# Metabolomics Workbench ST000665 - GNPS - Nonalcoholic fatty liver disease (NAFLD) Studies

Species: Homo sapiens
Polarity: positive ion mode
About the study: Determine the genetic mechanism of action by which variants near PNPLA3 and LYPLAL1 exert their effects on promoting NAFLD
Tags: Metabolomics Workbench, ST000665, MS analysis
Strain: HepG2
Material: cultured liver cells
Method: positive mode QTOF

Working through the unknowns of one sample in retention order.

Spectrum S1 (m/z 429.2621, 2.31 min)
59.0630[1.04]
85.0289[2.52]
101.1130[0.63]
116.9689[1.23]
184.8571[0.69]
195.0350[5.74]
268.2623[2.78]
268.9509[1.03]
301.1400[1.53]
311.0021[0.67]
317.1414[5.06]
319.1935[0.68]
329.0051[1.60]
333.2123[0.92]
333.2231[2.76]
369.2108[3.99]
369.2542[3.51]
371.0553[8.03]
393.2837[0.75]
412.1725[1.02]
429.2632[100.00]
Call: Best ion formula, uncertain: C24H38NaO5+. Another ion of the same compound would help confirm this.

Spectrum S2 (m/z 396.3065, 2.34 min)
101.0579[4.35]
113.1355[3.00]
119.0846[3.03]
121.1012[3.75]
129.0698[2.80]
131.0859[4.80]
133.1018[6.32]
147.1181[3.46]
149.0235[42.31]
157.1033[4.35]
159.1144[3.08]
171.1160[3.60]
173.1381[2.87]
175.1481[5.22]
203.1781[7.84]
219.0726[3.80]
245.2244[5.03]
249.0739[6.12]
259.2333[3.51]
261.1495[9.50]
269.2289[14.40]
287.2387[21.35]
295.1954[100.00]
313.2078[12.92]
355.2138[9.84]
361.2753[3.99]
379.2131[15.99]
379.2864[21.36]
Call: Best ion formula, uncertain: C23H42NO4+.

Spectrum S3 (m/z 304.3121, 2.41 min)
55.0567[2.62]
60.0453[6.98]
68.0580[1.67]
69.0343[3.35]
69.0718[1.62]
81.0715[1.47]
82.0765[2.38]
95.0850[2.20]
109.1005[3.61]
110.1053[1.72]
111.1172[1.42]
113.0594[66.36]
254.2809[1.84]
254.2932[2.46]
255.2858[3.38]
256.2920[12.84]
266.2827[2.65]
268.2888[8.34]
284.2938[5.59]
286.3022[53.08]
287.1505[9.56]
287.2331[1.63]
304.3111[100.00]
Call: Precursor loses H2O to 286.3022. Low-mass fragments fit 69.0343 C4H5O+, 60.0453 C2H6NO+. Formula: undetermined. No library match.

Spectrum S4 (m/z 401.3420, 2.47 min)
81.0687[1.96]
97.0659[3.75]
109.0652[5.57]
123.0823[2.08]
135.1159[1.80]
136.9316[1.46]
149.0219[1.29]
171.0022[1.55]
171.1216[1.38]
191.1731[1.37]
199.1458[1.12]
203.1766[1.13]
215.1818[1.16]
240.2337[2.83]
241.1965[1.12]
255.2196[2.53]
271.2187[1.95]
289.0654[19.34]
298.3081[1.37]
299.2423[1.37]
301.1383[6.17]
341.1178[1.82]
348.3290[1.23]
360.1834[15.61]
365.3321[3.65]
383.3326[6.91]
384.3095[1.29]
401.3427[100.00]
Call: Best ion formula, uncertain: C27H45O2+.

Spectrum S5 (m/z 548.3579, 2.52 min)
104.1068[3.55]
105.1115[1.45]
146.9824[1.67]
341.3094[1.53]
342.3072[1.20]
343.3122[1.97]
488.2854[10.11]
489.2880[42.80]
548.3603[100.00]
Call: Best ion formula, uncertain: C26H54NNaO7P+. The selected precursor is its M+2 isotope peak.

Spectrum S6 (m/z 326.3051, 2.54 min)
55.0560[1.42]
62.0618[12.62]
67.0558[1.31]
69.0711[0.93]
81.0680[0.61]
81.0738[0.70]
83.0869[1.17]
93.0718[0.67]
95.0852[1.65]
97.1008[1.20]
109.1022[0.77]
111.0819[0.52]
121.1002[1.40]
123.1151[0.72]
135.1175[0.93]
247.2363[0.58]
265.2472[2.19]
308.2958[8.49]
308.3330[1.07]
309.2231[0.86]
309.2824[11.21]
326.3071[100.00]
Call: Best ion formula, uncertain: C20H40NO2+. This scan alone may not settle the call.

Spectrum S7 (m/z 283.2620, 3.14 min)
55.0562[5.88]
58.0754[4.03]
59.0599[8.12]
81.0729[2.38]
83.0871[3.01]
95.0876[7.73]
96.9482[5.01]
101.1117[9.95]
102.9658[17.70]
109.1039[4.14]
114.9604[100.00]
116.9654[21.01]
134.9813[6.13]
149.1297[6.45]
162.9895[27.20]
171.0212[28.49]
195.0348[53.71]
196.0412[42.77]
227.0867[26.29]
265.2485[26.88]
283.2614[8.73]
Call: Best ion formula, uncertain: C18H35O2+. The call may need more than this one scan. Some main peaks are unassigned, so the spectrum may be mixed.

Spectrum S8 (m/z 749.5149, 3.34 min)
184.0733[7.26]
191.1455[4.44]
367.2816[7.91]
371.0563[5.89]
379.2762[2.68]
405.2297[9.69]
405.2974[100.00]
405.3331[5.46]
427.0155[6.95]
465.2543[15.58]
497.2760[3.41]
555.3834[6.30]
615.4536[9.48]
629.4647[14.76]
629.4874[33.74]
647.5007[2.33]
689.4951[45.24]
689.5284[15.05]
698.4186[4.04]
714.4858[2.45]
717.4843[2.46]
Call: Best ion formula, uncertain: C38H73N2O12+.
Peak formulas, by exact mass: 367.2816 C17H39N2O6+; 405.2297 C23H33O6+; 405.2974 C20H41N2O6+; 405.3331 C21H45N2O5+; 555.3834 C26H55N2O10+ loss of C12H18O2; 629.4647 C35H65O9+ loss of C3H8N2O3; 689.4951 C36H69N2O10+ loss of C2H4O2

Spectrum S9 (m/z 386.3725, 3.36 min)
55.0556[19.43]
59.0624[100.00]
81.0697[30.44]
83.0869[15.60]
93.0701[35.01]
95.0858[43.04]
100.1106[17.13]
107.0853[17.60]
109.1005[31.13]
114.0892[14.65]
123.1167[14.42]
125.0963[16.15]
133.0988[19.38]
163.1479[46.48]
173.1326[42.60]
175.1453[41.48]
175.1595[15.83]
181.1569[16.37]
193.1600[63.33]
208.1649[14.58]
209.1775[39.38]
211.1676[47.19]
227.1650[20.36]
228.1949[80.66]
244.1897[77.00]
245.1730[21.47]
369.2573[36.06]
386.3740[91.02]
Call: Low-mass fragments fit 173.1326 C13H17+, 163.1479 C12H19+, 123.1167 C9H15+, 107.0853 C8H11+, 95.0858 C7H11+, 93.0701 C7H9+, 81.0697 C6H9+. Formula: undetermined. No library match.

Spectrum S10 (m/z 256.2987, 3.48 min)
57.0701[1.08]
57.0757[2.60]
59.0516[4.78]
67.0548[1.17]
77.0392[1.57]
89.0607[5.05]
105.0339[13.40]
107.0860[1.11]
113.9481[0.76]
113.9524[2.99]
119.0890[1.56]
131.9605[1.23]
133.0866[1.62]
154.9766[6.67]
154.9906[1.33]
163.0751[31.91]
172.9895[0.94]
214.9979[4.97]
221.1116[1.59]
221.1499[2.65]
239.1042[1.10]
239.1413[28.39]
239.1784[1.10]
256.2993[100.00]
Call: Formula: undetermined. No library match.

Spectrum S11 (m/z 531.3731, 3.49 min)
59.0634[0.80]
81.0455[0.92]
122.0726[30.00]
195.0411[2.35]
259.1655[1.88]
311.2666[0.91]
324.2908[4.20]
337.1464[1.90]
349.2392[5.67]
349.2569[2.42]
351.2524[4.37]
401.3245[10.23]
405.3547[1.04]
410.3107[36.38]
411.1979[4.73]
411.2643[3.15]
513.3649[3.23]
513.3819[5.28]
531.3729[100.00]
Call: Tentative formulas, best first: C26H51N4O7+ (score 0.11, explains 73%). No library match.

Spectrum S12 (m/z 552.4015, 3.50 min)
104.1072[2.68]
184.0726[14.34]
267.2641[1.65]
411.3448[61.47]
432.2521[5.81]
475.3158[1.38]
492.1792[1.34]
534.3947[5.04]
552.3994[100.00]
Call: Tentatively the lipid LPC 20:0 (C28H58NO7P, [M+H]+).
Peak formulas, by exact mass: 104.1072 C5H14NO+; 184.0726 C5H15NO4P+; 411.3448 C25H47O4+ loss of C3H12NO3P; 534.3947 C28H57NO6P+ loss of H2O; 552.3994 C28H59NO7P+ precursor

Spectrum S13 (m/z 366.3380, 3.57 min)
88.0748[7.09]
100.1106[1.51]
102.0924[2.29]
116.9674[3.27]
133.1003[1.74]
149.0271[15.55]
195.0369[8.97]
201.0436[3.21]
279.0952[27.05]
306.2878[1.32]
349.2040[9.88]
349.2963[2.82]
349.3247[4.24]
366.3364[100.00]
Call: Low-mass fragments fit 102.0924 C5H12NO+, 88.0748 C4H10NO+. Formula: undetermined. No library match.

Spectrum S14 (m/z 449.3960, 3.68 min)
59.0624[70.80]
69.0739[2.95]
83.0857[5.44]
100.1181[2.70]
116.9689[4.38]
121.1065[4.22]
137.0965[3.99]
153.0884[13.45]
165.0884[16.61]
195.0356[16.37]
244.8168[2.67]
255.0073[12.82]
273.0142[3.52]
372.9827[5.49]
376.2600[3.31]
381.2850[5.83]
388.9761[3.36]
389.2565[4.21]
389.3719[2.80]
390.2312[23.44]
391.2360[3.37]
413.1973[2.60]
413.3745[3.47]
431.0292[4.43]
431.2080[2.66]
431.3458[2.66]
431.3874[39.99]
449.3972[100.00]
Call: Precursor loses H2O to 431.3874. Low-mass fragments fit 83.0857 C6H11+. Formula: undetermined. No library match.

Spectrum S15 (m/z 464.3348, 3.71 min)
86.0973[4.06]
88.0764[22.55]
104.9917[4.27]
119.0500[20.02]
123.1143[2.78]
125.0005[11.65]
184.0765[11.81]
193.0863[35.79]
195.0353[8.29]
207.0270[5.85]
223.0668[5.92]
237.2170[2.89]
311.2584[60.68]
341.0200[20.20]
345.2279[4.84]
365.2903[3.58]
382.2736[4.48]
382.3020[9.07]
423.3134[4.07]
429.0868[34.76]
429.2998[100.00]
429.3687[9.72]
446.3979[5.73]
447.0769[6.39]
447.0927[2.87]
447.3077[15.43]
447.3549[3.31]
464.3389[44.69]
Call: Best ion formula, uncertain: C27H46NO5+.
Ranked candidates for C27H42O5 [M+NH4]+: CC1CCC2(OC1)OC1CC3C4CC(=O)C5(O)CC(O)CCC5(C)C4CCC3(C)C1C2C 21%; not listed 79%
Peak formulas, by exact mass: 86.0973 C5H12N+; 88.0764 C4H10NO+; 119.0500 C8H7O+; 184.0765 C12H10NO+; 193.0863 C11H13O3+; 311.2584 C19H35O3+ loss of C8H11NO2; 382.2736 C25H36NO2+ loss of C2H10O3; 423.3134 C25H43O5+ loss of C2H3N; 429.2998 C27H41O4+ loss of H2O + NH3; 464.3389 C27H46NO5+ precursor
